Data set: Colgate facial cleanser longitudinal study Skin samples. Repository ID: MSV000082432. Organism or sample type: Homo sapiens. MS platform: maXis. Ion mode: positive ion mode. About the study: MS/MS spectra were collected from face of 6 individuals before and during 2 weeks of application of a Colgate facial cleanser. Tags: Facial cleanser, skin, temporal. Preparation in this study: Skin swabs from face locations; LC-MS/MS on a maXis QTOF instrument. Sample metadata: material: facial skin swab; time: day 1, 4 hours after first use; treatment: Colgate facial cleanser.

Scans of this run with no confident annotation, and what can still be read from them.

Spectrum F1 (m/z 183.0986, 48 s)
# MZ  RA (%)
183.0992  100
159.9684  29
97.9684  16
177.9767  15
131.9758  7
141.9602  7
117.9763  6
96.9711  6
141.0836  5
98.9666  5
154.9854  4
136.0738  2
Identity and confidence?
Likely inorganic or metal-containing ion.

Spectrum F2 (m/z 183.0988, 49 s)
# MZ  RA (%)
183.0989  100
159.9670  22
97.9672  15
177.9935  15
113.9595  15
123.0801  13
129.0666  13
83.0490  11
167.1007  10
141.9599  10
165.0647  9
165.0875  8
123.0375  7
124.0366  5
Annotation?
Likely inorganic or metal-containing ion. A better scan would help confirm this.

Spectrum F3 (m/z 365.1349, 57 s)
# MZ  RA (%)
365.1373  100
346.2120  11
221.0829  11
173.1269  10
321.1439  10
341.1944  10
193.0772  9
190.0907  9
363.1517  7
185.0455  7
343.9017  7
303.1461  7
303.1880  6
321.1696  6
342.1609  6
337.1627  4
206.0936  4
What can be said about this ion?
Best ion formula, uncertain: C20H22NaO5+. This ion alone may not settle the call.

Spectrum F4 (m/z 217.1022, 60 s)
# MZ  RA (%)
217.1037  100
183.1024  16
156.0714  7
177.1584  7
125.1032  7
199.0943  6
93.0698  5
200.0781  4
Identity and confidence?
Best ion formula, uncertain: C6H13N6O3+. A better scan would help confirm this.

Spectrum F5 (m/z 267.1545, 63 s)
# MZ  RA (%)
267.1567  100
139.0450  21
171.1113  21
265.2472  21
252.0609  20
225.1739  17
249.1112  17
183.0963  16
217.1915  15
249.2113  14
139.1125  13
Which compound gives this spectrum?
Best ion formula, uncertain: C13H24NaO4+. A better scan would help confirm this. Much of the strong signal is not assigned to this ion.

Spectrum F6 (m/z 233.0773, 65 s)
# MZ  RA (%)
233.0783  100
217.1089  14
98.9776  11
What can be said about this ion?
Best ion formula, uncertain: C11H14NaO4+. A better scan would help confirm this.

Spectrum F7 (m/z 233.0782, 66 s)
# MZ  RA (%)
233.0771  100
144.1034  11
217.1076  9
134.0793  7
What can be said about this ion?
Best ion formula, uncertain: C11H14NaO4+. A better scan would help confirm this.

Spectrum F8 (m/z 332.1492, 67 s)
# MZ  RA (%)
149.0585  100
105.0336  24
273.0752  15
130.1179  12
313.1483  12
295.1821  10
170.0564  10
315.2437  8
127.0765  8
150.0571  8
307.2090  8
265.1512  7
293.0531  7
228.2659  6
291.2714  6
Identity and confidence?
Ion C18H22NO5+, likely [M+NH4]+ of C18H18O5; structure open. A better scan would help confirm this.
Chance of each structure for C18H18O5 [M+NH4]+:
- Diethylene glycol dibenzoate, O=C(OCCOCCOC(=O)c1ccccc1)c1ccccc1 (0.32)
- none of these (0.68)

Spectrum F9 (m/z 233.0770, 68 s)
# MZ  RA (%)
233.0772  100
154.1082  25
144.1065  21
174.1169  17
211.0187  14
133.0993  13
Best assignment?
Best ion formula, uncertain: C11H14NaO4+. A better scan would help confirm this.

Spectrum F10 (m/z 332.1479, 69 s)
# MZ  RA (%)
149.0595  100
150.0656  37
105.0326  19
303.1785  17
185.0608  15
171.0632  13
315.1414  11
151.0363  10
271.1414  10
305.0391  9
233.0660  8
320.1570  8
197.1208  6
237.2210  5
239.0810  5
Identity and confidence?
Ion C18H22NO5+, likely [M+NH4]+ of C18H18O5; structure open. A better scan would help confirm this.
Chance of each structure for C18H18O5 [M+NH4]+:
- Diethylene glycol dibenzoate, O=C(OCCOCCOC(=O)c1ccccc1)c1ccccc1 (0.32)
- none of these (0.68)

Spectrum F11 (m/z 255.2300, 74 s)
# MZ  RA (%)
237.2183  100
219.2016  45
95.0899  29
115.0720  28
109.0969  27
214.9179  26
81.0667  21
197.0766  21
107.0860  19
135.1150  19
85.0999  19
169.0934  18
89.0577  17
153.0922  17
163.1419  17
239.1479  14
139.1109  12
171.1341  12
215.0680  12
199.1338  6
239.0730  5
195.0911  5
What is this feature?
Peaks explained: 107.0860 C8H11+, 85.0999 C6H13+. Ion C16H31O2+, likely [M+H]+ of C16H30O2; structure open. Much of the strong signal is not assigned to this ion.

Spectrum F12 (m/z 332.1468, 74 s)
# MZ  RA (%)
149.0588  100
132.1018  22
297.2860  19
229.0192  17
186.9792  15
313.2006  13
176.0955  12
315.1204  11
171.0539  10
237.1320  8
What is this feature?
The ion is C18H22NO5+. A better scan would help confirm this.
Chance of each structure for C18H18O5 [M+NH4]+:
- Diethylene glycol dibenzoate, O=C(OCCOCCOC(=O)c1ccccc1)c1ccccc1 (0.22)
- none of these (0.78)

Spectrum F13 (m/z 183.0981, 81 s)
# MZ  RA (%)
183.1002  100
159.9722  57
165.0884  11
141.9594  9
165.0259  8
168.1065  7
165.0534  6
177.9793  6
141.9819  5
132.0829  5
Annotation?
Likely inorganic or metal-containing ion. A better scan would help confirm this.

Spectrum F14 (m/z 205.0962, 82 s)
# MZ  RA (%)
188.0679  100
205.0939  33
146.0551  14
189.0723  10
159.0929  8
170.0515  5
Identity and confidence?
The ion is C11H13N2O2+. A better scan would help confirm this.

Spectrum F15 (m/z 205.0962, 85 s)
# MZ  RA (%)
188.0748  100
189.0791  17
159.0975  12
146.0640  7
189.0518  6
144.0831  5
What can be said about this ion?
The ion is C11H13N2O2+. A better scan would help confirm this. Much of the strong signal is not assigned to this ion.

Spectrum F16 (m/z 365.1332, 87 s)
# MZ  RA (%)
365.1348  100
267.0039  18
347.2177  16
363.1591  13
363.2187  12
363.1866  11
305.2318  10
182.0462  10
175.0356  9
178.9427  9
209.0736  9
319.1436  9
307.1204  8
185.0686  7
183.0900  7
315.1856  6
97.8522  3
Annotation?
Best ion formula, uncertain: C20H22NaO5+. This ion alone may not settle the call.

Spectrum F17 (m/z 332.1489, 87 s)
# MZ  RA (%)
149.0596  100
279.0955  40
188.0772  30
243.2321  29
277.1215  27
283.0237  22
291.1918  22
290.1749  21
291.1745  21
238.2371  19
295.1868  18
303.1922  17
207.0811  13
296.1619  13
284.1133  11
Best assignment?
Fragments: 207.0811 C15H11O+, 149.0596 C9H9O2+. Best ion formula, uncertain: C18H22NO5+. Much of the strong signal is not assigned to this ion.

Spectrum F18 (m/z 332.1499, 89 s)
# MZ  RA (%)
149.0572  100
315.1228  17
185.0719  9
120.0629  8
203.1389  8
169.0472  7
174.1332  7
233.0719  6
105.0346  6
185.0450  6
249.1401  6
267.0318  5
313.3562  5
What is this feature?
Best ion formula, uncertain: C18H22NO5+. A better scan would help confirm this. Much of the strong signal is not assigned to this ion.

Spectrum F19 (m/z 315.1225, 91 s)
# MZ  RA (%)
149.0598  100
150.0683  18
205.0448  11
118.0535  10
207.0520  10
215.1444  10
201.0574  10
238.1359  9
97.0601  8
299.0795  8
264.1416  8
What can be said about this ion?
Assigned ions: 215.1444 C15H19O+, 149.0598 C9H9O2+. Ion C18H19O5+, likely [M+H]+ of C18H18O5; structure open.
